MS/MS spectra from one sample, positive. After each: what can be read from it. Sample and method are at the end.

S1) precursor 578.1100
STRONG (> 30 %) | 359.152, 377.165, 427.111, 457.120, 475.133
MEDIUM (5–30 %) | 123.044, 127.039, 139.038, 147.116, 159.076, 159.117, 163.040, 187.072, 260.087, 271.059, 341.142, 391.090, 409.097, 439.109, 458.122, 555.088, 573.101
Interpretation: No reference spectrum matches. No confident formula. By mass alone: 159.117 C12H15+, 159.076 C6H11N2O3+, 147.116 C11H15+. Observed at 1.4 min.

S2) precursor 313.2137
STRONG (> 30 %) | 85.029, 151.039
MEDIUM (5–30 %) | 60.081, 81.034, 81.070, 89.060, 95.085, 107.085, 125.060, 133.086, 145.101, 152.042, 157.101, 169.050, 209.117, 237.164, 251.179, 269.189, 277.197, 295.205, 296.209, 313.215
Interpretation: Tentative composition C16H29N2O4+. This scan alone may not settle the call. Observed at 2.1 min.
Fragment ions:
- m/z 60.081 C3H10N+
- m/z 81.034 C5H5O+
- m/z 81.070 C6H9+
- m/z 85.029 C4H5O2+
- m/z 95.085 C7H11+
- m/z 107.085 C8H11+
- m/z 125.060 C7H9O2+
- m/z 145.101 C11H13+
- m/z 151.039 C8H7O3+
- m/z 157.101 C12H13+
- m/z 169.050 C8H9O4+
- m/z 209.117 C12H17O3+
- m/z 313.215 C16H29N2O4+ (precursor)

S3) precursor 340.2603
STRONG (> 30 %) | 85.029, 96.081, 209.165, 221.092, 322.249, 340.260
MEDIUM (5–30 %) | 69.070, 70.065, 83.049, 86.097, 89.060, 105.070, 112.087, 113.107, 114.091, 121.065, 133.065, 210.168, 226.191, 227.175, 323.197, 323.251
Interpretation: Ion C18H34N3O3+, likely [M+H]+ of C18H33N3O3; structure open. Observed at 1.9 min.
Fragment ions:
- m/z 69.070 C5H9+
- m/z 70.065 C4H8N+
- m/z 83.049 C5H7O+
- m/z 85.029 C4H5O2+
- m/z 86.097 C5H12N+
- m/z 96.081 C6H10N+
- m/z 105.070 C8H9+
- m/z 112.087 C5H10N3+
- m/z 113.107 C6H13N2+
- m/z 114.091 C6H12NO+
- m/z 121.065 C8H9O+
- m/z 133.065 C9H9O+
- m/z 209.165 C12H21N2O+
- m/z 226.191 C12H24N3O+
- m/z 227.175 C12H23N2O2+
- m/z 322.249 C18H32N3O2+
- m/z 340.260 C18H34N3O3+ (precursor)
Candidates, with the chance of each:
- O=C1CCCCCNC(=O)CCCCCNC(=O)CCCCCN1 as [M+H]+ (52%)
- 6-[6-(6-aminohexanoylamino)hexanoylamino]hexanoic acid, NCCCCCC(=O)NCCCCCC(=O)NCCCCCC(=O)O as [M+H-H2O]+ (4%)
- none of these (44%)

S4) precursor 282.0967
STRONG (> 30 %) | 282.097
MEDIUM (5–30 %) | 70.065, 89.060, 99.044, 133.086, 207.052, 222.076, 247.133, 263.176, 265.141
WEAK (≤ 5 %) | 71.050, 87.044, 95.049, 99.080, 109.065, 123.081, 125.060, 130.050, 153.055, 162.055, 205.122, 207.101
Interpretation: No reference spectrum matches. No confident formula. Neutral losses: C2H4O2 to 222.076, C5H7NO3 to 153.055. By mass alone: 130.050 C5H8NO3+, 89.060 C4H9O2+, 87.044 C4H7O2+, 71.050 C4H7O+, 70.065 C4H8N+. Often a marker: 89.060 (polyethylene glycol unit), 70.065 (proline immonium); isomers are possible. Observed at 1.9 min.

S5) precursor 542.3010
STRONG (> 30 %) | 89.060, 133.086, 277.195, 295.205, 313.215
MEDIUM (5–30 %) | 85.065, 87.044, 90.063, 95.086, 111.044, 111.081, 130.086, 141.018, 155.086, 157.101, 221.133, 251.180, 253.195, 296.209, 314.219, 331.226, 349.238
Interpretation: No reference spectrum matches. No confident formula. By mass alone: 157.101 C12H13+, 155.086 C12H11+, 95.086 C7H11+, 89.060 C4H9O2+, 87.044 C4H7O2+. Often a marker: 89.060 (polyethylene glycol unit); isomers are possible. Observed at 2.3 min.

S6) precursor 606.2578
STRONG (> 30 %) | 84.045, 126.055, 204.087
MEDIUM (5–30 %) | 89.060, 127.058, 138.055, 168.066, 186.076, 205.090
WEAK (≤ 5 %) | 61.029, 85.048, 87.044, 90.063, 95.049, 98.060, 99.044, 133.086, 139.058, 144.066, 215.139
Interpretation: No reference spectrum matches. No confident formula. By mass alone: 89.060 C4H9O2+, 84.045 C4H6NO+. Often a marker: 84.045 (glutamate or glutamine fragment); isomers are possible. Observed at 2.0 min.

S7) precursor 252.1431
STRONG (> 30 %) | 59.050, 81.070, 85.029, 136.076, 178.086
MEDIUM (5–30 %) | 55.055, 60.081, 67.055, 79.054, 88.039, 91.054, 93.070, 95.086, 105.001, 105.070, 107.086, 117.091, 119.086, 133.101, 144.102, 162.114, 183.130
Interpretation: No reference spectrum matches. Formula candidates: C10H22NO6+, score 0.55. If C10H22NO6+: assigned ions: 119.086 C9H11+, 117.091 C6H13O2+, 107.086 C8H11+, 105.070 C8H9+, 95.086 C7H11+, 93.070 C7H9+, 91.054 C7H7+, 85.029 C4H5O2+, 81.070 C6H9+, 79.054 C6H7+, 67.055 C5H7+, 59.050 C3H7O+, 55.055 C4H7+. Observed at 2.1 min.

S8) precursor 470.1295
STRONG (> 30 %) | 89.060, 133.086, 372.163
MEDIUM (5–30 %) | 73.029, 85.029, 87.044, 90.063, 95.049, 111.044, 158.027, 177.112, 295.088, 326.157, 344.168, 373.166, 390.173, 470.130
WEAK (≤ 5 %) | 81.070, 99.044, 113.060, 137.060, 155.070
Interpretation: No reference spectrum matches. No confident formula. Neutral losses: SO3 to 390.173. By mass alone: 89.060 C4H9O2+, 87.044 C4H7O2+, 85.029 C4H5O2+, 73.029 C3H5O2+. Often a marker: 89.060 (polyethylene glycol unit); isomers are possible. Observed at 2.4 min.

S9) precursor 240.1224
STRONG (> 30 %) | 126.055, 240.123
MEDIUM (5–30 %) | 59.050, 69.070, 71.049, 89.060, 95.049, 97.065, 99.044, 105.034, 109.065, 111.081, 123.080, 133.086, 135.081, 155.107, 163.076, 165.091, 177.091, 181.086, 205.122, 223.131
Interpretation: Ion C12H18NO4+, likely [M+H]+ of C12H17NO4; structure open. Observed at 1.8 min.
Fragment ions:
- m/z 59.050 C3H7O+
- m/z 69.070 C5H9+
- m/z 71.049 C4H7O+
- m/z 89.060 C4H9O2+
- m/z 95.049 C6H7O+
- m/z 97.065 C6H9O+
- m/z 99.044 C5H7O2+
- m/z 105.034 C7H5O+
- m/z 109.065 C7H9O+
- m/z 111.081 C7H11O+
- m/z 123.080 C8H11O+
- m/z 126.055 C6H8NO2+
- m/z 133.086 C6H13O3+
- m/z 135.081 C9H11O+
- m/z 155.107 C9H15O2+
- m/z 163.076 C10H11O2+
- m/z 165.091 C10H13O2+
- m/z 177.091 C11H13O2+
- m/z 181.086 C10H13O3+
- m/z 240.123 C12H18NO4+ (precursor)

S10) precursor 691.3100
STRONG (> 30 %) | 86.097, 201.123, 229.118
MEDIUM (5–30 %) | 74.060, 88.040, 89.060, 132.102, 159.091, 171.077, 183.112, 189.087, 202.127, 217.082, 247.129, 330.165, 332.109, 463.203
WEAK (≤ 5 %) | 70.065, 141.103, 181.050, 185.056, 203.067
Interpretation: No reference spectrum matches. No confident formula. By mass alone: 159.091 C10H11N2+, 89.060 C4H9O2+, 88.040 C3H6NO2+, 86.097 C5H12N+, 74.060 C3H8NO+. Often a marker: 86.097 (leucine or isoleucine immonium); isomers are possible. Observed at 2.0 min.

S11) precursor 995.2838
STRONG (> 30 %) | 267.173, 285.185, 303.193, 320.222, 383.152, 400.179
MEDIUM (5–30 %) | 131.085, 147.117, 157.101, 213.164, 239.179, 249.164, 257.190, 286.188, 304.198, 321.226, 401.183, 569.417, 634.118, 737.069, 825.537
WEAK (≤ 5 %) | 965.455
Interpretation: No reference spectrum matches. No confident formula. By mass alone: 157.101 C12H13+, 147.117 C11H15+, 131.085 C10H11+. Observed at 1.5 min.

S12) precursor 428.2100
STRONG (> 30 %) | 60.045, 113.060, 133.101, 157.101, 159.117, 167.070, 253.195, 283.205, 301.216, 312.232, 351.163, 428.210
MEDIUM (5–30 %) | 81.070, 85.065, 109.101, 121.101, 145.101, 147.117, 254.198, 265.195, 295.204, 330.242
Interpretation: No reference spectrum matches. Formula candidates: C24H31ClN3O2+, score 0.32. By mass alone: 159.117 C12H15+, 157.101 C12H13+, 147.117 C11H15+, 145.101 C11H13+, 133.101 C10H13+, 121.101 C9H13+, 109.101 C8H13+, 81.070 C6H9+, 60.045 C2H6NO+. Observed at 2.2 min.

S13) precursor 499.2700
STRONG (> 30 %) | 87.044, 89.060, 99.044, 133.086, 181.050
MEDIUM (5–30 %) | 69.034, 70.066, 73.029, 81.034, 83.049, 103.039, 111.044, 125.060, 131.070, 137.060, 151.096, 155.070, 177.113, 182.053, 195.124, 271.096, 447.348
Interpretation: Tentative composition C22H43O12+. Observed at 2.0 min.
Fragment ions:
- m/z 69.034 C4H5O+
- m/z 73.029 C3H5O2+
- m/z 81.034 C5H5O+
- m/z 83.049 C5H7O+
- m/z 87.044 C4H7O2+
- m/z 89.060 C4H9O2+
- m/z 99.044 C5H7O2+
- m/z 103.039 C4H7O3+
- m/z 111.044 C6H7O2+
- m/z 125.060 C7H9O2+
- m/z 131.070 C6H11O3+
- m/z 133.086 C6H13O3+
- m/z 137.060 C8H9O2+
- m/z 151.096 C6H15O4+
- m/z 155.070 C8H11O3+
- m/z 177.113 C8H17O4+
- m/z 181.050 C9H9O4+
- m/z 195.124 C8H19O5+
- m/z 271.096 C16H15O4+
Candidates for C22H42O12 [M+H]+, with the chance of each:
- OCCOCCOCCOCCOC1COC2C(OCCOCCOCCOCCO)COC12 (46%)
- none of these (54%)

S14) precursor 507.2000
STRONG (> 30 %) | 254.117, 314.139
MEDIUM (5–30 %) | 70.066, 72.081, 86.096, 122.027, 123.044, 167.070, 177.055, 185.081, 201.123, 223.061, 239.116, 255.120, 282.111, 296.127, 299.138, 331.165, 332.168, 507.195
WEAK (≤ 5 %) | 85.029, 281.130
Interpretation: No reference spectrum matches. No confident formula. By mass alone: 86.096 C5H12N+, 72.081 C4H10N+, 70.066 C4H8N+. Observed at 1.7 min.

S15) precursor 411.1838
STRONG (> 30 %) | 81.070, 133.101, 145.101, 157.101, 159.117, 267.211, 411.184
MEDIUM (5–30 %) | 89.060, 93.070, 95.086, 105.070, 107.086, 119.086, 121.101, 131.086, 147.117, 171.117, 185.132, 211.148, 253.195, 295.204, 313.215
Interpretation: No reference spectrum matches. Formula candidates: C21H31O6S+, score 0.18; C22H27N4O2S+, score 0.15. By mass alone: 171.117 C13H15+, 159.117 C12H15+, 157.101 C12H13+, 147.117 C11H15+, 145.101 C11H13+, 133.101 C10H13+, 131.086 C10H11+, 121.101 C9H13+, 119.086 C9H11+, 107.086 C8H11+, 105.070 C8H9+, 95.086 C7H11+, 93.070 C7H9+, 89.060 C4H9O2+, 81.070 C6H9+. Often a marker: 89.060 (polyethylene glycol unit); isomers are possible. Observed at 2.1 min.

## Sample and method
Organism or sample type: Homo sapiens
Instrument: Q Exactive
Method: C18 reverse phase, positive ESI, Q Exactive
Material: feces
Extract: ethanol-water (9:1)
Time: day 14
Accession: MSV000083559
